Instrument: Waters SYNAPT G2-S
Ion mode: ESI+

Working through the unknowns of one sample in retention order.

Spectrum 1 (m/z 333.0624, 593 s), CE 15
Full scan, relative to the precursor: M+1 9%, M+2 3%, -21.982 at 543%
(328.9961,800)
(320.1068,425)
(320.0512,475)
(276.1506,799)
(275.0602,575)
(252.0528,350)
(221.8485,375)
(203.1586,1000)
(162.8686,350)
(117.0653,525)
The ion is C12H14N4NaO4S+. This ion alone may not settle the call. Much of the strong signal is not assigned to this ion.

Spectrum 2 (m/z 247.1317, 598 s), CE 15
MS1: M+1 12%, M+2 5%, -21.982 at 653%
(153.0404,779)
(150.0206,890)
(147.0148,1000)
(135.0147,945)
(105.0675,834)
Best ion formula, uncertain: C13H20NaO3+. This ion alone may not settle the call. Much of the strong signal is not assigned to this ion.

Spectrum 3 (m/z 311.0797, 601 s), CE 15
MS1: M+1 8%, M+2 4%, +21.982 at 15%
(311.0803,307) (C12H15N4O4S+ precursor)
(303.3484,64)
(280.7929,56)
(278.1295,64)
(261.0859,44)
(256.2667,47)
(255.0646,52)
(254.7994,45)
(246.0996,71)
(245.1009,44)
(237.2776,45)
(218.0232,68) (C6H8N3O4S+ loss of C6H7N)
(210.0436,47)
(195.9830,108)
(174.0591,53) (C7H12NO2S+ loss of C5H3N3O2)
(173.0595,145)
(165.0695,61)
(157.0799,165)
(157.0706,105)
(156.0761,1000) (C6H10N3O2+ loss of C6H5NO2S)
(156.0099,99)
(154.0598,92)
(141.0531,77)
(140.0931,58)
(139.8611,61)
(126.0648,44)
(124.0508,95) (C5H6N3O+ loss of C7H9NO3S)
(108.0449,690) (C6H6NO+)
Likely Sulfadimethoxine, COc1cc(NS(=O)(=O)c2ccc(N)cc2)nc(OC)n1 (C12H14N4O4S, [M+H]+). Likely class: Benzene and substituted derivatives.
Ranked candidates for C12H14N4O4S [M+H]+: Sulfadimethoxine, COc1cc(NS(=O)(=O)c2ccc(N)cc2)nc(OC)n1, p=0.75; sulphamoprine, COc1cc(OC)nc(NS(=O)(=O)c2ccc(N)cc2)n1, p=0.12; Sulfadoxine, COc1ncnc(NS(=O)(=O)c2ccc(N)cc2)c1OC, p=0.06; something else, p=0.07

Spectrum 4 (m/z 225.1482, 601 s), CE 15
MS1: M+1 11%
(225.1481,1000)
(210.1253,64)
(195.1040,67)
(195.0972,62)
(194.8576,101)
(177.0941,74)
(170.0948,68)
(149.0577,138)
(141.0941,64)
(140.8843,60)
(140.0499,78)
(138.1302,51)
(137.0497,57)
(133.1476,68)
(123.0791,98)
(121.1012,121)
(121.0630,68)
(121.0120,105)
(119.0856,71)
Best ion formula, uncertain: C13H21O3+. This scan alone may not settle the call.

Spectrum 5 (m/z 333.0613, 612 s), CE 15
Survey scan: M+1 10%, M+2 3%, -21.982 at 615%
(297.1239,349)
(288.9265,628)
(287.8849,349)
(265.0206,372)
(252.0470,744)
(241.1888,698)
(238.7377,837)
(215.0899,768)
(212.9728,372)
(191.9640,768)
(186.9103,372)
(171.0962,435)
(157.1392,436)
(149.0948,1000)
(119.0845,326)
The ion is C12H14N4NaO4S+. This ion alone may not settle the call.

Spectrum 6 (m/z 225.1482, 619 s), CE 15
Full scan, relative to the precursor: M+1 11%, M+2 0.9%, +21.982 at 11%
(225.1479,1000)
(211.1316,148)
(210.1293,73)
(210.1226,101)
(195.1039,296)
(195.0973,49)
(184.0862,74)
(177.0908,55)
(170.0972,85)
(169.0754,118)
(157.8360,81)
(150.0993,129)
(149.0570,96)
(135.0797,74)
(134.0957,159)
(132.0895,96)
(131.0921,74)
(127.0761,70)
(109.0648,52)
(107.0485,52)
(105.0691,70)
Best ion formula, uncertain: C13H21O3+. This scan alone may not settle the call.

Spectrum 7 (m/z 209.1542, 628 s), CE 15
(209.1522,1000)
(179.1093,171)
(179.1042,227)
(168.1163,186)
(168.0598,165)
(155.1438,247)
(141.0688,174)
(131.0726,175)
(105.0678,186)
Best ion formula, uncertain: C13H21O2+. This scan alone may not settle the call. The spectrum may be mixed.

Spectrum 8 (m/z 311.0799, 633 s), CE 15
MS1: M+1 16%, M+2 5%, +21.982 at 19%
(311.0782,151) (C12H15N4O4S+ precursor)
(279.8156,74)
(277.8018,41)
(269.0954,81)
(264.8573,63)
(257.8430,44)
(245.1049,126) (C12H13N4O2+ loss of H2O2S)
(245.0854,46)
(236.7480,61)
(218.8741,41)
(218.0341,112)
(218.0242,178) (C6H8N3O4S+ loss of C6H7N)
(209.2244,39)
(184.0040,40)
(173.0589,193)
(162.1070,66)
(157.0811,55)
(156.0767,1000) (C6H10N3O2+ loss of C6H5NO2S)
(156.0116,85) (C6H6NO2S+ loss of C6H9N3O2)
(156.0079,77)
(154.0601,83) (C6H8N3O2+ loss of C6H7NO2S)
(147.0793,40)
(141.0555,71) (C7H9O3+ loss of C5H6N4OS)
(133.9455,45)
(132.0582,66) (C4H10N3S+ loss of C8H5NO4)
(119.9701,44)
(115.8850,39)
(108.0444,251) (C6H6NO+)
Likely Sulfadimethoxine, COc1cc(NS(=O)(=O)c2ccc(N)cc2)nc(OC)n1 (C12H14N4O4S, [M+H]+). Likely class: Benzene and substituted derivatives.
Ranked candidates for C12H14N4O4S [M+H]+: Sulfadimethoxine, COc1cc(NS(=O)(=O)c2ccc(N)cc2)nc(OC)n1, p=0.75; sulphamoprine, COc1cc(OC)nc(NS(=O)(=O)c2ccc(N)cc2)n1, p=0.17; Sulfadoxine, COc1ncnc(NS(=O)(=O)c2ccc(N)cc2)c1OC, p=0.05; something else, p=0.03

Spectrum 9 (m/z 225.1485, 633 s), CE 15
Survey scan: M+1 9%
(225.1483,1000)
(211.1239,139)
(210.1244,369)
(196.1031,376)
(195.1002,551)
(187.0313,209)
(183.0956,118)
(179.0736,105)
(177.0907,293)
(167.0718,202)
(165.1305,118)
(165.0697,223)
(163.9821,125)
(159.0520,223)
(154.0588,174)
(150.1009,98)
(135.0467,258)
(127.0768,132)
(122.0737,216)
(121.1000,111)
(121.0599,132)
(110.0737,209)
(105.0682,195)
Best ion formula, uncertain: C13H21O3+.

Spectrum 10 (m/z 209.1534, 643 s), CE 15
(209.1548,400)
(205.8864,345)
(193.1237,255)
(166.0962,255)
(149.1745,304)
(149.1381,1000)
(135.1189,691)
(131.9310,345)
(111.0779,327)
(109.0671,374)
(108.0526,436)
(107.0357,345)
Best ion formula, uncertain: C13H21O2+. This scan alone may not settle the call. Much of the strong signal is not assigned to this ion. The spectrum may be mixed.

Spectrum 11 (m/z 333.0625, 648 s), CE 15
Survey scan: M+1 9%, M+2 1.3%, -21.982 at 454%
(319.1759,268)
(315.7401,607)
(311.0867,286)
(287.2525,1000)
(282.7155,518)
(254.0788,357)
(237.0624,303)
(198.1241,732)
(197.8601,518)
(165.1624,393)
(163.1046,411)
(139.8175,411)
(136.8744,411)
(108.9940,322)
The ion is C12H14N4NaO4S+. This ion alone may not settle the call. Much of the strong signal is not assigned to this ion.

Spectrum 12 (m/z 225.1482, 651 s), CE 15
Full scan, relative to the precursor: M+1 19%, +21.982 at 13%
(225.1487,1000) (C13H21O3+ precursor)
(195.0978,132)
(182.8269,58)
(178.8008,58)
(178.0939,62)
(177.0917,289) (C11H13O2+ loss of C2H8O)
(156.0140,151)
(150.0674,77)
(145.0656,85) (C10H9O+ loss of C3H12O2)
(134.0938,87)
(133.1005,73) (C10H13+ loss of C3H8O3)
(131.0853,89) (C10H11+ loss of C3H10O3)
(125.1083,89)
(123.0802,104) (C8H11O+ loss of C5H10O2)
(121.0647,339) (C8H9O+ loss of C5H12O2)
(111.1190,58)
(106.0646,73)
(105.0323,104) (C7H5O+ loss of C6H16O2)
Best ion formula, uncertain: C13H21O3+. This scan alone may not settle the call.

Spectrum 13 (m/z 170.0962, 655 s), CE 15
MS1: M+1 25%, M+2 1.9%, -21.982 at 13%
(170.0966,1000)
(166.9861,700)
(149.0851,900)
Best ion formula, uncertain: C12H12N+. This scan alone may not settle the call.

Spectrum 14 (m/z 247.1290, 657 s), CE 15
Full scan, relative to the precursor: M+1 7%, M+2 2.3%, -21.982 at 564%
(214.0891,585)
(173.0799,366)
(166.0990,1000)
(163.1268,390)
(161.0953,805) (C11H13O+ loss of C2H7NaO2)
Best ion formula, uncertain: C13H20NaO3+. This ion alone may not settle the call.

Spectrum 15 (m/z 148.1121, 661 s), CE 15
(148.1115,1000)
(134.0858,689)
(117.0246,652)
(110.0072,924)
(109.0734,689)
Best ion formula, uncertain: C10H14N+. Much of the strong signal is not assigned to this ion. The spectrum may be mixed.

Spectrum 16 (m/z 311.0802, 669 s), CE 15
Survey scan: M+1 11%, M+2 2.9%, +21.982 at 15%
(311.0800,155) (C12H15N4O4S+ precursor)
(286.0778,49)
(285.2401,49)
(283.9957,43)
(276.0649,81)
(272.3278,50)
(271.1306,44)
(264.2567,93)
(249.0897,47)
(245.0983,170)
(222.9874,65)
(219.8423,49)
(189.0181,50)
(185.0548,53) (C7H9N2O4+ loss of C5H6N2S)
(173.0577,181)
(160.1951,71)
(156.0769,1000) (C6H10N3O2+ loss of C6H5NO2S)
(156.0180,47)
(156.0110,98) (C6H6NO2S+ loss of C6H9N3O2)
(154.0588,141)
(145.0630,47)
(136.9363,43)
(132.1073,62)
(131.0574,52)
(125.0601,104) (C7H9O2+ loss of C5H6N4O2S)
(124.0541,70)
(108.0446,831) (C6H6NO+)
(105.0528,66)
[M+H]+ of C12H14N4O4S; best candidate, uncertain: Sulfadimethoxine, COc1cc(NS(=O)(=O)c2ccc(N)cc2)nc(OC)n1. Likely class: Benzene and substituted derivatives.
Ranked candidates for C12H14N4O4S [M+H]+: Sulfadimethoxine, COc1cc(NS(=O)(=O)c2ccc(N)cc2)nc(OC)n1, p=0.61; Sulfadoxine, COc1ncnc(NS(=O)(=O)c2ccc(N)cc2)c1OC, p=0.13; sulphamoprine, COc1cc(OC)nc(NS(=O)(=O)c2ccc(N)cc2)n1, p=0.07; something else, p=0.19

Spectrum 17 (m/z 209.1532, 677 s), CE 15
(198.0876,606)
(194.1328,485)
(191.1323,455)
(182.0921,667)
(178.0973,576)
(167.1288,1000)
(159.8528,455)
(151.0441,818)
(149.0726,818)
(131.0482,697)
Best ion formula, uncertain: C13H21O2+. This scan alone may not settle the call. Much of the strong signal is not assigned to this ion. The spectrum may be mixed.

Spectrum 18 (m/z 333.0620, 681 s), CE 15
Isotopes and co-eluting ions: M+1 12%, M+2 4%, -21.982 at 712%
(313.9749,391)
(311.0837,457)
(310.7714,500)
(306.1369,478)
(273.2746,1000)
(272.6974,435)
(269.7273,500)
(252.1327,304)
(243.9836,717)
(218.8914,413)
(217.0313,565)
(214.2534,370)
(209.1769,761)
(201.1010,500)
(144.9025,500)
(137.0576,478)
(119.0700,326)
The ion is C12H14N4NaO4S+. This ion alone may not settle the call. Much of the strong signal is not assigned to this ion.

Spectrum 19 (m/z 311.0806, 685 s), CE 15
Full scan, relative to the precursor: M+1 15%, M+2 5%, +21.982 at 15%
(311.0783,86) (C12H15N4O4S+ precursor)
(293.7057,58)
(290.8673,58)
(276.9674,53)
(268.2389,55)
(265.7862,53)
(245.1068,59)
(245.1016,97) (C12H13N4O2+ loss of H2O2S)
(230.0813,206)
(201.1694,48)
(198.2066,55)
(192.8263,53)
(189.8516,59)
(173.0872,61)
(172.0529,69) (C6H10N3OS+ loss of C6H5NO3)
(157.0804,83)
(157.0188,71) (C4H5N4OS+ loss of C8H10O3)
(156.0772,1000) (C6H10N3O2+ loss of C6H5NO2S)
(156.0083,56)
(154.0620,91) (C6H8N3O2+ loss of C6H7NO2S)
(154.0569,72)
(145.0610,68) (C5H9N2O3+ loss of C7H6N2OS)
(141.0506,70)
(137.9407,64)
(126.0685,117)
(125.0589,136) (C7H9O2+ loss of C5H6N4O2S)
(108.0432,580)
(102.8656,77)
Likely Sulfadimethoxine, COc1cc(NS(=O)(=O)c2ccc(N)cc2)nc(OC)n1 (C12H14N4O4S, [M+H]+). Likely class: Benzene and substituted derivatives.
Ranked candidates for C12H14N4O4S [M+H]+: Sulfadimethoxine, COc1cc(NS(=O)(=O)c2ccc(N)cc2)nc(OC)n1, p=0.75; sulphamoprine, COc1cc(OC)nc(NS(=O)(=O)c2ccc(N)cc2)n1, p=0.12; Sulfadoxine, COc1ncnc(NS(=O)(=O)c2ccc(N)cc2)c1OC, p=0.09; something else, p=0.04
